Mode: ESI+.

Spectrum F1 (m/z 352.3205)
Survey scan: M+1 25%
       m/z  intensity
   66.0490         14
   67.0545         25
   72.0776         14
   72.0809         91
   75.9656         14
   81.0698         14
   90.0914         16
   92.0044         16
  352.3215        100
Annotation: Best ion formula, uncertain: C22H42NO2+. Confidence 0.66. RT 13 s. Energy setting: 53.
Annotated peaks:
67.0545 = C5H7+
72.0809 = C4H10N+
81.0698 = C6H9+
90.0914 = C4H12NO+
352.3215 = C22H42NO2+ precursor
Possible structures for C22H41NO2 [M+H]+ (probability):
2-(dimethylamino)ethyl (9Z,12Z)-octadeca-9,12-dienoate, CCCCCC=CCC=CCCCCCCCC(=O)OCCN(C)C, p=6%
something else, p=94%

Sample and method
Instrument: Thermo Q Exactive Orbitrap
Run type: pooled QC
Sample metadata: sample source: Quality Control; material: Duodenum; chromatography: HILIC; Merck SeQuant ZIC-HILIC (150 x 2.1 mm, 5 µm); treatment group: Quality Control
Study: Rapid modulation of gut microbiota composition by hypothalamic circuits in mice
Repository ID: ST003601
